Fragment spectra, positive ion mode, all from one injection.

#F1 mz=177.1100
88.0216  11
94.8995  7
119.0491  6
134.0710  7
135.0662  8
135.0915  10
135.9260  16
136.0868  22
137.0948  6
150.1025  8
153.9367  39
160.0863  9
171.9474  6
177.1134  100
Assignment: No formula scored well. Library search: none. Elutes at 9.0 min.

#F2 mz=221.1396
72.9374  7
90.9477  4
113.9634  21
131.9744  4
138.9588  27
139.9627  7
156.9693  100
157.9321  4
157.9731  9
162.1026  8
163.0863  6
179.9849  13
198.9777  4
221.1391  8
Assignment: Likely inorganic or metal-containing ion. (p = 0.80). Elutes at 9.1 min.

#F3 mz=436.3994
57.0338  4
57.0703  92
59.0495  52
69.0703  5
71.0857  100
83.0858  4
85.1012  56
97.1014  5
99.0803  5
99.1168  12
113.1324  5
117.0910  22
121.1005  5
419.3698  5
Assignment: Tentatively CCCCCCCCCCCCOCC(C)OCC(C)OCC(C)OCC(C)O or a related isomer (C24H50O5, [M+NH4]+). Class: Organooxygen compounds. (p = 0.56). Elutes at 9.1 min.
Peak assignments: 57.0338: C3H5O+; 57.0703: C4H9+; 59.0495: C3H7O+; 69.0703: C5H9+; 71.0857: C5H11+; 83.0858: C6H11+; 85.1012: C6H13+; 97.1014: C7H13+; 99.0803: C6H11O+; 99.1168: C7H15+; 113.1324: C8H17+; 117.0910: C6H13O2+; 121.1005: C9H13+
Candidates for C24H50O5 [M+NH4]+, with the chance of each: CCCCCCCCCCCCOCC(C)OCC(C)OCC(C)OCC(C)O, p=0.56; 2-[2-[2-(2-dodecoxypropoxy)propoxy]propoxy]propan-1-ol, CCCCCCCCCCCCOC(C)COC(C)COC(C)COC(C)CO, p=0.21; none of these, p=0.23

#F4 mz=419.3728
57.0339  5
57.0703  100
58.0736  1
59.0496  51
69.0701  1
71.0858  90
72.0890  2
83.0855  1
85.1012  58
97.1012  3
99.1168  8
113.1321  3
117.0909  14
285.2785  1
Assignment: Tentatively CCCCCCCCCCCCOCC(C)OCC(C)OCC(C)OCC(C)O or a related isomer (C24H50O5, [M+H]+). Class: Organooxygen compounds. (p = 0.55). Elutes at 9.1 min.
Peak assignments: 57.0339: C3H5O+; 57.0703: C4H9+; 59.0496: C3H7O+; 71.0858: C5H11+; 85.1012: C6H13+; 99.1168: C7H15+; 117.0909: C6H13O2+
Candidates for C24H50O5 [M+H]+, with the chance of each: CCCCCCCCCCCCOCC(C)OCC(C)OCC(C)OCC(C)O, p=0.55; 2-[2-[2-(2-dodecoxypropoxy)propoxy]propoxy]propan-1-ol, CCCCCCCCCCCCOC(C)COC(C)COC(C)COC(C)CO, p=0.20; none of these, p=0.25

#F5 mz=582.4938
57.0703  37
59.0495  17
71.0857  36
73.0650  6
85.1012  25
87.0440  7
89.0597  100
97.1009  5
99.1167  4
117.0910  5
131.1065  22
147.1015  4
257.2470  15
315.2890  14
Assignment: C31H68NO8+; most likely C31H64O8 as [M+NH4]+. No structure assigned. Class: Organooxygen compounds. (p = 0.99). Elutes at 9.1 min.
Peak assignments: 57.0703: C4H9+; 59.0495: C3H7O+; 71.0857: C5H11+; 73.0650: C4H9O+; 85.1012: C6H13+; 87.0440: C4H7O2+; 97.1009: C7H13+; 99.1167: C7H15+; 117.0910: C6H13O2+; 131.1065: C7H15O2+; 147.1015: C7H15O3+; 257.2470: C16H33O2+; 315.2890: C19H39O3+
Candidates for C31H64O8 [M+NH4]+, with the chance of each: CCCCCCCCCCCCOCC(C)OCC(C)OCC(C)OCC(C)OCC(C)OCCOCCO, p=0.09; CCCCCCCCCCCCCOCC(C)OCC(C)OCC(C)OCC(C)OCCOCCOCCO, p=0.04; none of these, p=0.87

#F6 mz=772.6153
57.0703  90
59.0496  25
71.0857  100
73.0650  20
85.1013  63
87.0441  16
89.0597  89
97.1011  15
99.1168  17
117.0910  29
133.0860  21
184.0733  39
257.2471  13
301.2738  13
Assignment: Small ions: 133.0860 C6H13O3+, 117.0910 C6H13O2+, 99.1168 C7H15+, 97.1011 C7H13+, 89.0597 C4H9O2+, 87.0441 C4H7O2+, 85.1013 C6H13+, 73.0650 C4H9O+, 71.0857 C5H11+, 59.0496 C3H7O+, 57.0703 C4H9+. No formula scored well. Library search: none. Elutes at 9.1 min.

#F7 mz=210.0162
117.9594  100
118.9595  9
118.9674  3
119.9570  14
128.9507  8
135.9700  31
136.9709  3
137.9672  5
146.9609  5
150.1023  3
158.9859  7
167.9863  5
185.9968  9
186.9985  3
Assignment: Likely inorganic or metal-containing ion. (p = 0.80). Elutes at 9.1 min.

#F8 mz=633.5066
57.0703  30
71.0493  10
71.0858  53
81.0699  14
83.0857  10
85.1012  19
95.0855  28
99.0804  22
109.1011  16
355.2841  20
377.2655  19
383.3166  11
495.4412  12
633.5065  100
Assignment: C37H70NaO6+; most likely C37H70O6 as [M+Na]+. No structure assigned. Class: Glycerolipids. (p = 0.99). Elutes at 9.1 min.
Peak assignments: 57.0703: C4H9+; 71.0493: C4H7O+; 71.0858: C5H11+; 81.0699: C6H9+; 83.0857: C6H11+; 85.1012: C6H13+; 95.0855: C7H11+; 99.0804: C6H11O+; 109.1011: C8H13+; 355.2841: C21H39O4+; 377.2655: C21H38NaO4+; 383.3166: C23H43O4+; 495.4412: C31H59O4+; 633.5065: precursor

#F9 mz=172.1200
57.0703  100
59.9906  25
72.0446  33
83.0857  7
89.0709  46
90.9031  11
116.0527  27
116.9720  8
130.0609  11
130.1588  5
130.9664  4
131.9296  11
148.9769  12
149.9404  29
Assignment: Small ions: 89.0709 C3H9N2O+. No formula scored well. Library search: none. Elutes at 9.1 min.

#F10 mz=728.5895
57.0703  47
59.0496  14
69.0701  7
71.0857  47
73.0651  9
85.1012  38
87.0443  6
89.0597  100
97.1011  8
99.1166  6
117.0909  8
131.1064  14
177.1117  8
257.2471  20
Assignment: Tentatively CCCCCCCCCCCCCCCCCCOCCOCCOCCOCCOCCOCCOCCOCCOCCOCCO or a related isomer (C38H78O11, [M+NH4]+). Class: Organooxygen compounds. (p = 0.67). Elutes at 9.1 min.
Peak assignments: 57.0703: C4H9+; 59.0496: C3H7O+; 69.0701: C5H9+; 71.0857: C5H11+; 73.0651: C4H9O+; 85.1012: C6H13+; 87.0443: C4H7O2+; 97.1011: C7H13+; 99.1166: C7H15+; 117.0909: C6H13O2+; 131.1064: C7H15O2+; 257.2471: C16H33O2+
Candidates for C38H78O11 [M+NH4]+, with the chance of each: CCCCCCCCCCCCCCCCCCOCCOCCOCCOCCOCCOCCOCCOCCOCCOCCO, p=0.67; none of these, p=0.33

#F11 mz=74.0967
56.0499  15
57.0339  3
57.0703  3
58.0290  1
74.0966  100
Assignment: Ion formula C4H12N+; adduct and structure open. Elutes at 9.1 min.

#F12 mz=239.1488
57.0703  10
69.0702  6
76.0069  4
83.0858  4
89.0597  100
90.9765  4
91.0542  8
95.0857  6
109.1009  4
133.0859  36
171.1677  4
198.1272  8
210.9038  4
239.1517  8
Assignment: Tentatively pentaethylene glycol, OCCOCCOCCOCCOCCO (C10H22O6, [M+H]+). Class: Organooxygen compounds. (p = 0.65). Elutes at 9.2 min.
Peak assignments: 57.0703: C4H9+; 69.0702: C5H9+; 83.0858: C6H11+; 89.0597: C4H9O2+; 91.0542: C7H7+; 95.0857: C7H11+; 109.1009: C8H13+; 133.0859: C6H13O3+
Candidates for C10H22O6 [M+H]+, with the chance of each: pentaethylene glycol, OCCOCCOCCOCCOCCO, p=0.65; none of these, p=0.35

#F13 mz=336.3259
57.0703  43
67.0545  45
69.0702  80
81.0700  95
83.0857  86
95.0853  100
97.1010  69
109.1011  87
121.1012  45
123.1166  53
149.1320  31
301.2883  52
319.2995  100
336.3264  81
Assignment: A weak lead: FA 22:2 amide, C22H41NO, [M+H]+. (p = 0.91). Elutes at 9.2 min.
Peak assignments: 57.0703: C4H9+; 67.0545: C5H7+; 69.0702: C5H9+; 81.0700: C6H9+; 83.0857: C6H11+; 95.0853: C7H11+; 97.1010: C7H13+; 109.1011: C8H13+; 121.1012: C9H13+; 123.1166: C9H15+; 149.1320: C11H17+; 301.2883: C22H37+ loss of H2O + NH3; 319.2995: C22H39O+ loss of NH3; 336.3264: precursor

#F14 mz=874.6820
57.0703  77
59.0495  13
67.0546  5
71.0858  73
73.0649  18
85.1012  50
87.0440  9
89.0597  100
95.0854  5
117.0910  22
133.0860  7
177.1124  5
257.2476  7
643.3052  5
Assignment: Small ions: 133.0860 C6H13O3+, 117.0910 C6H13O2+, 95.0854 C7H11+, 89.0597 C4H9O2+, 87.0440 C4H7O2+, 85.1012 C6H13+, 73.0649 C4H9O+, 71.0858 C5H11+, 59.0495 C3H7O+, 57.0703 C4H9+. No formula scored well. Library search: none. Elutes at 9.2 min.

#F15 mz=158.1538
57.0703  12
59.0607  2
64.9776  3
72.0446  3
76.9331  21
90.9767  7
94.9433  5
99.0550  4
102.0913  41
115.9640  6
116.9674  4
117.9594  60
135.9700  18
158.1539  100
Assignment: C9H20NO+; most likely C9H19NO as [M+H]+. No structure assigned. Elutes at 9.2 min.

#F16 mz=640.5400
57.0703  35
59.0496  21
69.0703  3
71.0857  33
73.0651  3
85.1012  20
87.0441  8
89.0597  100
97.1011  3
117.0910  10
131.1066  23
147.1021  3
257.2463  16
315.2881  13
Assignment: Small ions: 131.1066 C7H15O2+, 117.0910 C6H13O2+, 89.0597 C4H9O2+, 87.0441 C4H7O2+, 85.1012 C6H13+, 71.0857 C5H11+, 59.0496 C3H7O+, 57.0703 C4H9+. No formula scored well. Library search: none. Elutes at 9.2 min.

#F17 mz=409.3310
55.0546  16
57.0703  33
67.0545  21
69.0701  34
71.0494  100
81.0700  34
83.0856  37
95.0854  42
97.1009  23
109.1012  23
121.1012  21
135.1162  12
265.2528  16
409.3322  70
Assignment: Ion formula C25H45O4+; adduct and structure open. (p = 0.98). Elutes at 9.2 min.
Peak assignments: 55.0546: C4H7+; 57.0703: C4H9+; 67.0545: C5H7+; 69.0701: C5H9+; 71.0494: C4H7O+; 81.0700: C6H9+; 83.0856: C6H11+; 95.0854: C7H11+; 97.1009: C7H13+; 109.1012: C8H13+; 121.1012: C9H13+; 135.1162: C10H15+; 265.2528: C18H33O+; 409.3322: precursor

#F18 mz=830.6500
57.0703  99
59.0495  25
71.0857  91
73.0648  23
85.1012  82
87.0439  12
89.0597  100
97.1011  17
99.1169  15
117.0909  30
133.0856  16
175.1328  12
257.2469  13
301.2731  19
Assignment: Best ion formula, uncertain: C43H92NO13+. (p = 0.52). Elutes at 9.2 min.
Peak assignments: 57.0703: C4H9+; 59.0495: C3H7O+; 71.0857: C5H11+; 73.0648: C4H9O+; 85.1012: C6H13+; 87.0439: C4H7O2+; 89.0597: C4H9O2+; 97.1011: C7H13+; 99.1169: C7H15+; 117.0909: C6H13O2+; 133.0856: C6H13O3+; 175.1328: C9H19O3+; 257.2469: C16H33O2+; 301.2731: C18H37O3+
Candidates for C43H88O13 [M+NH4]+, with the chance of each: CCCCCCCCCCCCCOCC(C)OCC(C)OCC(C)OCC(C)OCC(C)OCC(C)OCCOCCOCCOCCOCCOCCO, p=0.11; CCCCCCCCCCCCCCOCC(C)OCC(C)OCC(C)OCC(C)OCC(C)OCCOCCOCCOCCOCCOCCOCCO (in silico), p=0.03; none of these, p=0.86

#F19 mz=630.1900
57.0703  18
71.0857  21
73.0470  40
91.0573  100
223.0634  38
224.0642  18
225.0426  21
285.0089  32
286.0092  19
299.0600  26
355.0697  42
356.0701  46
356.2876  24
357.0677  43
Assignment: Small ions: 71.0857 C5H11+, 57.0703 C4H9+. No formula scored well. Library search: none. Elutes at 9.2 min.

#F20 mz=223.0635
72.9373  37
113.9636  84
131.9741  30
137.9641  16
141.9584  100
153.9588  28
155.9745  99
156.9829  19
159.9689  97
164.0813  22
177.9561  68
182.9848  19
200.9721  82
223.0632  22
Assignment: Likely inorganic or metal-containing ion. (p = 0.80). Elutes at 9.3 min.

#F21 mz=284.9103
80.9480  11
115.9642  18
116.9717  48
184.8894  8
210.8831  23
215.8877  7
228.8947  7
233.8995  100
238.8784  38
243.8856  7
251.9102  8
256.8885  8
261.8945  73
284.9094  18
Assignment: Likely inorganic or metal-containing ion. (p = 0.80). Elutes at 9.3 min.

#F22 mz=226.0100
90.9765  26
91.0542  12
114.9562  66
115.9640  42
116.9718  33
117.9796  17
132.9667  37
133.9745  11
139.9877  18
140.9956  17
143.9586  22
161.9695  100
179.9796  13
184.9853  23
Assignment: Likely inorganic or metal-containing ion. (p = 0.80). Elutes at 9.3 min.

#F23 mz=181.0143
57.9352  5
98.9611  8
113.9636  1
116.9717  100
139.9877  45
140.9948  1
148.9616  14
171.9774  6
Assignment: Likely inorganic or metal-containing ion. (p = 0.80). Elutes at 9.3 min.

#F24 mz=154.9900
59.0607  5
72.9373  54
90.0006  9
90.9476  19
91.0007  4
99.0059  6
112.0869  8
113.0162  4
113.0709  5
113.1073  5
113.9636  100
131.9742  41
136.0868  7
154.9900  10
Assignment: Likely inorganic or metal-containing ion. (p = 0.80). Elutes at 9.3 min.

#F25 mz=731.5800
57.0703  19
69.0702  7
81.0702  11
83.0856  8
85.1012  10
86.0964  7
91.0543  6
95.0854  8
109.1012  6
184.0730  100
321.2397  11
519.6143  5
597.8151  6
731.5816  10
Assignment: Small ions: 109.1012 C8H13+, 95.0854 C7H11+, 91.0543 C7H7+, 86.0964 C5H12N+, 85.1012 C6H13+, 83.0856 C6H11+, 81.0702 C6H9+, 69.0702 C5H9+, 57.0703 C4H9+. No formula scored well. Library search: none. Elutes at 9.3 min.

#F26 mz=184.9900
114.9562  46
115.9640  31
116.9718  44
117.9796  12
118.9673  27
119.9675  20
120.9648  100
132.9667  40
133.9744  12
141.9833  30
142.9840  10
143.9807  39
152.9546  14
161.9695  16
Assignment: Likely inorganic or metal-containing ion. (p = 0.80). Elutes at 9.3 min.

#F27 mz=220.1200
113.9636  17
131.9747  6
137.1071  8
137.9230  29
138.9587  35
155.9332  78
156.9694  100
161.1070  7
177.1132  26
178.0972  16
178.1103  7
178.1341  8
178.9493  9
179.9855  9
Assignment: Precursor loses HNCO to 177.1132. Small ions: 161.1070 C10H13N2+, 137.1071 C8H13N2+. No formula scored well. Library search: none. Elutes at 9.3 min.

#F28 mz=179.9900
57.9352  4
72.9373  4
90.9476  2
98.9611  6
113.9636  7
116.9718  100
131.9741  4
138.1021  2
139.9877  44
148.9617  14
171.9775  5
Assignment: Likely inorganic or metal-containing ion. (p = 0.80). Elutes at 9.3 min.

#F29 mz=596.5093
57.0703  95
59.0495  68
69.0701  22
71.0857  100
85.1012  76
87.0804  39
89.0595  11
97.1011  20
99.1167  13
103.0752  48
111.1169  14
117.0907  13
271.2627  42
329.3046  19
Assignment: Tentatively CCCCCCCCCCCCCOCC(C)OCC(C)OCC(C)OCC(C)OCC(C)OCCOCCO or a related isomer (C32H66O8, [M+NH4]+). Class: Organooxygen compounds. (p = 0.51). Elutes at 9.4 min.
Peak assignments: 57.0703: C4H9+; 59.0495: C3H7O+; 69.0701: C5H9+; 71.0857: C5H11+; 85.1012: C6H13+; 87.0804: C5H11O+; 97.1011: C7H13+; 99.1167: C7H15+; 103.0752: C5H11O2+; 111.1169: C8H15+; 117.0907: C6H13O2+; 271.2627: C17H35O2+
Candidates for C32H66O8 [M+NH4]+, with the chance of each: CCCCCCCCCCCCCOCC(C)OCC(C)OCC(C)OCC(C)OCC(C)OCCOCCO, p=0.25; CCCCCCCCCCCCCCOCC(C)OCC(C)OCC(C)OCC(C)OCCOCCOCCO, p=0.03; none of these, p=0.72

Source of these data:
Source: Escherichia coli
Instrument: Q Exactive
Study design: Untargeted metabolomics of cheese-associated microbial cultures, including bacterial and fungal isolates grown alone and in co-culture with E. coli strains. The design includes monocultures and pairwise co-cultures plus solvent, wash and standard runs.
Preparation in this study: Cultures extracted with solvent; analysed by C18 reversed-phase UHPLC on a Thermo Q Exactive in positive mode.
Method: C18 RP-UHPLC positive, Q Exactive
Study: cheese cultures - Jan 2018
Keywords: cheese, bacteria, fungi, untargeted
